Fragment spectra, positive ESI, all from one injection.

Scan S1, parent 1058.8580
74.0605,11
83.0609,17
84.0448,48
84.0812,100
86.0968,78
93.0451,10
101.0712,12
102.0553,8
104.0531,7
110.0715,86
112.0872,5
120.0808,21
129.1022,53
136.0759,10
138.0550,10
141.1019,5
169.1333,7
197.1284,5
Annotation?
Small ions: 136.0759 C8H10NO+, 120.0808 C8H10N+, 112.0872 C5H10N3+, 110.0715 C5H8N3+, 102.0553 C4H8NO2+, 101.0712 C4H9N2O+, 93.0451 C5H5N2+, 86.0968 C5H12N+, 84.0812 C5H10N+, 84.0448 C4H6NO+, 83.0609 C4H7N2+, 74.0605 C3H8NO+. tR 361 s.

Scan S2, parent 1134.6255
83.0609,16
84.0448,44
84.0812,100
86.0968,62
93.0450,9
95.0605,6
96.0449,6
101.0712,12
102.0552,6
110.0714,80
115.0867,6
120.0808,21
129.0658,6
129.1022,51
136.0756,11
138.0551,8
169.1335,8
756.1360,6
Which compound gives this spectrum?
Small ions: 129.0658 C5H9N2O2+, 120.0808 C8H10N+, 115.0867 C5H11N2O+, 110.0714 C5H8N3+, 102.0552 C4H8NO2+, 101.0712 C4H9N2O+, 96.0449 C5H6NO+, 95.0605 C5H7N2+, 93.0450 C5H5N2+, 86.0968 C5H12N+, 84.0812 C5H10N+, 84.0448 C4H6NO+, 83.0609 C4H7N2+. tR 364 s.

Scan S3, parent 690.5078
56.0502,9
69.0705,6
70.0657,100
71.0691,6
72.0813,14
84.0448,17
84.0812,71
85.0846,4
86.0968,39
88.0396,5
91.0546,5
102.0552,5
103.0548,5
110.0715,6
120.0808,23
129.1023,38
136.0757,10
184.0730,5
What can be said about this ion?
Small ions: 120.0808 C8H10N+, 110.0715 C5H8N3+, 102.0552 C4H8NO2+, 91.0546 C7H7+, 86.0968 C5H12N+, 84.0812 C5H10N+, 84.0448 C4H6NO+, 72.0813 C4H10N+, 70.0657 C4H8N+, 69.0705 C5H9+, 56.0502 C3H6N+. tR 365 s.

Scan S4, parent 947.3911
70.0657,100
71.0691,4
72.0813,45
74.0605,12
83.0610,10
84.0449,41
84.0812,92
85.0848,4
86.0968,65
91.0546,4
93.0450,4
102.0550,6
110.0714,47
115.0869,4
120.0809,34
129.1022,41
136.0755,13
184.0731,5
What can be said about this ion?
Small ions: 120.0809 C8H10N+, 110.0714 C5H8N3+, 102.0550 C4H8NO2+, 86.0968 C5H12N+, 84.0812 C5H10N+, 84.0449 C4H6NO+, 83.0610 C4H7N2+, 74.0605 C3H8NO+, 72.0813 C4H10N+, 70.0657 C4H8N+. tR 368 s.

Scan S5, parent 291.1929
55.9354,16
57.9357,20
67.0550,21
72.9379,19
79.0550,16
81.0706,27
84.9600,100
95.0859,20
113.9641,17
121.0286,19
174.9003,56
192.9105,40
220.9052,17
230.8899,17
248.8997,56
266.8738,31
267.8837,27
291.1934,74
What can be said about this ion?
Ion formula C16H28NaO3+; adduct and structure open. Another ion of the same compound would help confirm this. Much of the strong signal is not assigned to this ion. tR 400 s.

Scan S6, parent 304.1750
55.9351,7
69.0341,11 "C4H5O+"
72.9376,4
84.9601,5
113.0599,100 "C6H9O2+ loss of C8H17NO4"
114.0633,6
179.8800,7
180.8882,14
197.8909,25
208.8826,15
215.9019,4
226.8932,9
235.8696,7
253.8804,22
264.8716,7
276.8959,10
280.8674,6
281.8746,8
Identity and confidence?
Tentatively C=C(C)C(=O)OCCOCCOCCOC(=O)C(=C)C (C14H22O6, [M+NH4]+). tR 413 s.
Ranked candidates for C14H22O6 [M+NH4]+: 0.62 C=C(C)C(=O)OCCOCCOCCOC(=O)C(=C)C | 0.38 something else

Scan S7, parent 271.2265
55.0550,34 "C4H7+"
57.0706,44 "C4H9+"
67.0548,40 "C5H7+"
69.0705,47 "C5H9+"
71.0861,23 "C5H11+"
81.0703,60 "C6H9+ loss of C10H22O3"
83.0861,31 "C6H11+ loss of C10H20O3"
84.9602,100
95.0860,76 "C7H11+ loss of C9H20O3"
97.1016,30 "C7H13+ loss of C9H18O3"
109.1015,32 "C8H13+ loss of C8H18O3"
174.8999,61
192.9101,33
203.8826,23
216.8909,23
246.8828,38
248.9007,50
271.2260,24 "C16H31O3+ (precursor)"
What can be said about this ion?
Best ion formula, uncertain: C16H31O3+. tR 439 s.

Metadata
Organism: Mus musculus
Mass spectrometer: Q Exactive
This injection: material: heart slices; extract: dichloromethane-methanol (3:1); method: C8 column, positive mode, Q Exactive
Project: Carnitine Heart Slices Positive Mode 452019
